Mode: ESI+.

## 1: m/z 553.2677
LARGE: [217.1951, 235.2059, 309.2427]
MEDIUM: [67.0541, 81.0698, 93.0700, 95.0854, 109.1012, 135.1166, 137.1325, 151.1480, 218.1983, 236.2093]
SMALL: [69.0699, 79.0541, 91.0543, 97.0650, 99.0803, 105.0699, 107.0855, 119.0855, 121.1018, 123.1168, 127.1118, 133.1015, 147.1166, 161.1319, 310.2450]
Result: Tentatively the lipid SQMG 16:2 (C25H44O11S, [M+H]+). Retention 13.9 min.
Peaks:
  67.0541 C5H7+
  69.0699 C5H9+
  79.0541 C6H7+
  81.0698 C6H9+
  91.0543 C7H7+
  93.0700 C7H9+
  95.0854 C7H11+
  97.0650 C6H9O+
  99.0803 C6H11O+
  107.0855 C8H11+
  109.1012 C8H13+
  119.0855 C9H11+
  121.1018 C9H13+
  123.1168 C9H15+
  127.1118 C8H15O+
  133.1015 C10H13+
  135.1166 C10H15+
  137.1325 C10H17+
  147.1166 C11H15+
  151.1480 C11H19+
  161.1319 C12H17+
  217.1951 C16H25+
  235.2059 C16H27O+
  309.2427 C19H33O3+

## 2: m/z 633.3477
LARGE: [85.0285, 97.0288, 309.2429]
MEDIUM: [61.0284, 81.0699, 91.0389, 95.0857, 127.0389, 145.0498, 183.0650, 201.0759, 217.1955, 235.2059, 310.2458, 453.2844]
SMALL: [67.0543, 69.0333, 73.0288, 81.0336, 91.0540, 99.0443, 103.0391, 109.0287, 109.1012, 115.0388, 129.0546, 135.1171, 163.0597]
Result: Tentative composition C31H53O13+. Retention 13.7 min.
Peaks:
  61.0284 C2H5O2+
  67.0543 C5H7+
  69.0333 C4H5O+
  73.0288 C3H5O2+
  81.0336 C5H5O+
  81.0699 C6H9+
  85.0285 C4H5O2+
  91.0389 C3H7O3+
  91.0540 C7H7+
  95.0857 C7H11+
  97.0288 C5H5O2+
  99.0443 C5H7O2+
  103.0391 C4H7O3+
  109.0287 C6H5O2+
  109.1012 C8H13+
  115.0388 C5H7O3+
  127.0389 C6H7O3+
  129.0546 C6H9O3+
  135.1171 C10H15+
  145.0498 C6H9O4+
  163.0597 C6H11O5+
  183.0650 C9H11O4+
  201.0759 C9H13O5+
  217.1955 C16H25+
  235.2059 C16H27O+
  309.2429 C19H33O3+
  453.2844 C25H41O7+

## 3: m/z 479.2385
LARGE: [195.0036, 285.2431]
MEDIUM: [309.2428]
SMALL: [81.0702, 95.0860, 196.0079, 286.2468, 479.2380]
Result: Tentatively the lipid LPG 14:0 (C20H41O9P, [M+Na]+). Retention 15.2 min.
Peaks:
  81.0702 C6H9+
  195.0036 C3H9NaO6P+
  285.2431 C17H33O3+
  309.2428 C19H33O3+
  479.2380 C20H41NaO9P+ precursor

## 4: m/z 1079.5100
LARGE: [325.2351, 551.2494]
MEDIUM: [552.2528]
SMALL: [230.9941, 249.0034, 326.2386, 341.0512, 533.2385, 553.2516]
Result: Tentative composition C46H88NaO22S2+. Another ion of the same compound would help confirm this. Much of the strong signal is not assigned to this ion. Retention 14.3 min.

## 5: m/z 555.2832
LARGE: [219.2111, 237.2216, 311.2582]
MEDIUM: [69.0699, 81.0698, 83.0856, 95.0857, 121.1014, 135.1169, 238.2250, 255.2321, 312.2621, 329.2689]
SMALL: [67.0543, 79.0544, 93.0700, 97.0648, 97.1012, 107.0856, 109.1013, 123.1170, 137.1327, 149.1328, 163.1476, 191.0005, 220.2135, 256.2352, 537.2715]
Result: Tentatively the lipid SQMG 16:1 (C25H46O11S, [M+H]+). Retention 14.7 min.
Peaks:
  67.0543 C5H7+
  69.0699 C5H9+
  79.0544 C6H7+
  81.0698 C6H9+
  83.0856 C6H11+
  93.0700 C7H9+
  95.0857 C7H11+
  97.1012 C7H13+
  107.0856 C8H11+
  109.1013 C8H13+
  121.1014 C9H13+
  123.1170 C9H15+
  135.1169 C10H15+
  137.1327 C10H17+
  149.1328 C11H17+
  219.2111 C16H27+
  237.2216 C16H29O+
  255.2321 C16H31O2+
  311.2582 C19H35O3+
  329.2689 C19H37O4+

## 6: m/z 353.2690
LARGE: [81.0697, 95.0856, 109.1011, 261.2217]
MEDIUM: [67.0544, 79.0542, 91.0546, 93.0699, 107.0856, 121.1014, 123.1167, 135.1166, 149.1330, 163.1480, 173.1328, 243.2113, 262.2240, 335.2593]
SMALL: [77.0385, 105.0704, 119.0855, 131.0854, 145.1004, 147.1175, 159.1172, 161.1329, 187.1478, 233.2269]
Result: Tentatively the lipid MG 18:3 (C21H36O4, [M+H]+). Retention 15.2 min.
Peaks:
  67.0544 C5H7+
  77.0385 C6H5+
  79.0542 C6H7+
  81.0697 C6H9+
  91.0546 C7H7+
  93.0699 C7H9+
  95.0856 C7H11+
  105.0704 C8H9+
  107.0856 C8H11+
  109.1011 C8H13+
  119.0855 C9H11+
  121.1014 C9H13+
  123.1167 C9H15+
  131.0854 C10H11+
  135.1166 C10H15+
  145.1004 C11H13+
  147.1175 C11H15+
  149.1330 C11H17+
  159.1172 C12H15+
  161.1329 C12H17+
  163.1480 C12H19+
  173.1328 C13H17+
  187.1478 C14H19+
  233.2269 C17H29+
  243.2113 C18H27+
  261.2217 C18H29O+
  335.2593 C21H35O3+

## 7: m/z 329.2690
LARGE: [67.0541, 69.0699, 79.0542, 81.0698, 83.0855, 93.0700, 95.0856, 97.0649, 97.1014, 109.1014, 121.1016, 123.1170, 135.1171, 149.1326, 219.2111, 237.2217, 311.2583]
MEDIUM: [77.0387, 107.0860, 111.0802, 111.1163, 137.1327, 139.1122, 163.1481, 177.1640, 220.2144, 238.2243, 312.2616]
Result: Probably MG 16:1, C19H36O4, as [M+H]+. Retention 15.5 min.
Peaks:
  67.0541 C5H7+
  69.0699 C5H9+
  77.0387 C6H5+
  79.0542 C6H7+
  81.0698 C6H9+
  83.0855 C6H11+
  93.0700 C7H9+
  95.0856 C7H11+
  97.0649 C6H9O+
  97.1014 C7H13+
  107.0860 C8H11+
  109.1014 C8H13+
  111.0802 C7H11O+
  111.1163 C8H15+
  121.1016 C9H13+
  123.1170 C9H15+
  135.1171 C10H15+
  137.1327 C10H17+
  139.1122 C9H15O+
  149.1326 C11H17+
  163.1481 C12H19+
  177.1640 C13H21+
  219.2111 C16H27+
  237.2217 C16H29O+
  311.2583 C19H35O3+

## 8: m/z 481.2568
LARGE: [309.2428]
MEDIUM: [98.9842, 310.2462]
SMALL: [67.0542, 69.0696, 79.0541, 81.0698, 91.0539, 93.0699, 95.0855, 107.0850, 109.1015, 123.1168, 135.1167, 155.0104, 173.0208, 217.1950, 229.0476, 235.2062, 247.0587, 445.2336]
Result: Probably LPG 16:2, C22H41O9P, as [M+H]+. Retention 15.0 min.
Peaks:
  67.0542 C5H7+
  81.0698 C6H9+
  95.0855 C7H11+
  98.9842 H4O4P+
  109.1015 C8H13+
  155.0104 C3H8O5P+
  235.2062 C16H27O+
  309.2428 C19H33O3+

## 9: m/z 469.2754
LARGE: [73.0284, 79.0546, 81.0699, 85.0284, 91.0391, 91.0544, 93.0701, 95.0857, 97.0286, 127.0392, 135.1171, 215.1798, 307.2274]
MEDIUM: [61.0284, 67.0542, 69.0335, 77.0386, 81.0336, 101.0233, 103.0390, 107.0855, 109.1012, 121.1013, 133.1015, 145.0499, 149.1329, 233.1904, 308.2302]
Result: By mass alone: 149.1329 C11H17+, 135.1171 C10H15+, 133.1015 C10H13+, 121.1013 C9H13+, 109.1012 C8H13+, 107.0855 C8H11+, 103.0390 C4H7O3+, 101.0233 C4H5O3+, 95.0857 C7H11+, 93.0701 C7H9+, 91.0544 C7H7+, 91.0391 C3H7O3+, 85.0284 C4H5O2+, 81.0699 C6H9+, 79.0546 C6H7+, 77.0386 C6H5+, 73.0284 C3H5O2+, 67.0542 C5H7+, 61.0284 C2H5O2+. Tentative formulas, best first: C32H37O3+ (score 0.22, explains 96%); C20H41N2O10+ (score 0.17, explains 100%). Retention 14.0 min.

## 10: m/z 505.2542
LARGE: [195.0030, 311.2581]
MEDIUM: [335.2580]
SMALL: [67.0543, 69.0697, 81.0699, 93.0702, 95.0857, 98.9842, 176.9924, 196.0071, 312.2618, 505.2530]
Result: Tentatively the lipid LPG 16:1 (C22H43O9P, [M+Na]+). Retention 15.6 min.
Peaks:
  195.0030 C3H9NaO6P+
  505.2530 C22H43NaO9P+ precursor

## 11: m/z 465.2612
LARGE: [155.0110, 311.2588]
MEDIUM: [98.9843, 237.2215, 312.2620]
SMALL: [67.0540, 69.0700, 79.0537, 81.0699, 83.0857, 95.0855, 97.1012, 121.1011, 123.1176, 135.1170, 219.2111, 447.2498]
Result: Tentatively the lipid LPG 16:1 (C22H43O9P, [M+H-H2O]+). Retention 15.6 min.
Peaks:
  67.0540 C5H7+
  69.0700 C5H9+
  81.0699 C6H9+
  83.0857 C6H11+
  95.0855 C7H11+
  97.1012 C7H13+
  98.9843 H4O4P+
  121.1011 C9H13+
  123.1176 C9H15+
  155.0110 C3H8O5P+
  219.2111 C16H27+
  237.2215 C16H29O+
  311.2588 C19H35O3+
  447.2498 C22H40O7P+

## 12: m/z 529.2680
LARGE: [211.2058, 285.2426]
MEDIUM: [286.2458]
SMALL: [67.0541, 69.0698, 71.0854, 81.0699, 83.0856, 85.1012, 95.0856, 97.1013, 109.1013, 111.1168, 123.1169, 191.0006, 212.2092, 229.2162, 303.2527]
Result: Tentatively the lipid SQMG 14:0 (C23H44O11S, [M+H]+). Retention 14.2 min.
Peaks:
  71.0854 C5H11+
  81.0699 C6H9+
  85.1012 C6H13+
  95.0856 C7H11+
  109.1013 C8H13+
  211.2058 C14H27O+
  229.2162 C14H29O2+
  285.2426 C17H33O3+
  303.2527 C17H35O4+

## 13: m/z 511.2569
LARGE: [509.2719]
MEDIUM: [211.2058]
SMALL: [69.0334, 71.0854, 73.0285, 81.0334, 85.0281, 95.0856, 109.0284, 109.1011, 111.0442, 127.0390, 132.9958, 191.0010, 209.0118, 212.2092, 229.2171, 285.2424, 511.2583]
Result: Tentative composition C23H43O10S+. Another ion of the same compound would help confirm this. Much of the strong signal is not assigned to this ion. Retention 14.2 min.

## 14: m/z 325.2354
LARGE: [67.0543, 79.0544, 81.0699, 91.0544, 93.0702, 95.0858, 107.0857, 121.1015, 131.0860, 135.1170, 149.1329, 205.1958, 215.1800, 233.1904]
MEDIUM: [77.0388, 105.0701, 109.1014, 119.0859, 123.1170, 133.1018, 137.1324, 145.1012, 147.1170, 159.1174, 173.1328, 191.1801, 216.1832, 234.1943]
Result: Probably MG 16:3, C19H32O4, as [M+H]+. Retention 14.0 min.
Peaks:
  67.0543 C5H7+
  77.0388 C6H5+
  79.0544 C6H7+
  81.0699 C6H9+
  91.0544 C7H7+
  93.0702 C7H9+
  95.0858 C7H11+
  105.0701 C8H9+
  107.0857 C8H11+
  109.1014 C8H13+
  119.0859 C9H11+
  121.1015 C9H13+
  123.1170 C9H15+
  131.0860 C10H11+
  133.1018 C10H13+
  135.1170 C10H15+
  137.1324 C10H17+
  145.1012 C11H13+
  147.1170 C11H15+
  149.1329 C11H17+
  159.1174 C12H15+
  173.1328 C13H17+
  191.1801 C14H23+
  205.1958 C15H25+
  215.1800 C16H23+
  233.1904 C16H25O+

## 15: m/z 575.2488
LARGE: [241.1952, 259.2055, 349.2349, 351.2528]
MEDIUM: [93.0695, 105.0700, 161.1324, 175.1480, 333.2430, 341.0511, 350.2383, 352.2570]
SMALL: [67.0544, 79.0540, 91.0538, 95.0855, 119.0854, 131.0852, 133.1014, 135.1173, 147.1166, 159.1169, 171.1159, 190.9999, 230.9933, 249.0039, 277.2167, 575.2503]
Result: By mass alone: 161.1324 C12H17+, 159.1169 C12H15+, 147.1166 C11H15+, 135.1173 C10H15+, 133.1014 C10H13+, 131.0852 C10H11+, 119.0854 C9H11+, 105.0700 C8H9+, 95.0855 C7H11+, 93.0695 C7H9+, 91.0538 C7H7+, 79.0540 C6H7+, 67.0544 C5H7+. Retention 13.9 min.

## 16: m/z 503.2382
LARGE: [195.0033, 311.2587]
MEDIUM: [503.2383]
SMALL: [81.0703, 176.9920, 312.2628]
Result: C22H41NaO9P+; most likely C22H41O9P as [M+Na]+. No structure assigned. Retention 15.6 min.
Peaks:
  176.9920 C3H7NaO5P+
  195.0033 C3H9NaO6P+
  311.2587 C19H35O3+
  503.2383 C22H41NaO9P+ precursor

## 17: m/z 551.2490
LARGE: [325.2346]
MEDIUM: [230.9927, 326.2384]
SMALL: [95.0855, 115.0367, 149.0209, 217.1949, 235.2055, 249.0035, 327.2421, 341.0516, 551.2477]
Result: Probably SQMG 14:0, C23H44O11S, as [M+Na]+. Retention 14.2 min.
Peaks:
  217.1949 C16H25+
  235.2055 C16H27O+
  325.2346 C17H34NaO4+
  341.0516 C9H18NaO10S+
  551.2477 C23H44NaO11S+ precursor

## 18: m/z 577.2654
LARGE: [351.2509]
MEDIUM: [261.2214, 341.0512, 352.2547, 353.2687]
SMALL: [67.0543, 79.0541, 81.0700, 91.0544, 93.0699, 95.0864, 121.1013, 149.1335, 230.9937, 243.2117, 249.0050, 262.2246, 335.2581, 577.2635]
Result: Tentatively the lipid SQMG 16:1 (C25H46O11S, [M+Na]+). Retention 14.7 min.
Peaks:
  81.0700 C6H9+
  243.2117 C18H27+
  249.0050 C6H10NaO7S+
  261.2214 C18H29O+
  341.0512 C9H18NaO10S+
  351.2509 C19H36NaO4+
  577.2635 C25H46NaO11S+ precursor

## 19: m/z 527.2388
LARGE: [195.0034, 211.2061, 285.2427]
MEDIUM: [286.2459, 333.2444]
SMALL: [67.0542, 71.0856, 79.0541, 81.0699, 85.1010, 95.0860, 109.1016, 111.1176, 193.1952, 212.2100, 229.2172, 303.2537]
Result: By mass alone: 95.0860 C7H11+, 85.1010 C6H13+, 81.0699 C6H9+, 71.0856 C5H11+, 67.0542 C5H7+. Retention 14.5 min.

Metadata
Organism: Pseudo-nitzschia multistriata
Instrument: Bruker Daltonics maXis series
Sample: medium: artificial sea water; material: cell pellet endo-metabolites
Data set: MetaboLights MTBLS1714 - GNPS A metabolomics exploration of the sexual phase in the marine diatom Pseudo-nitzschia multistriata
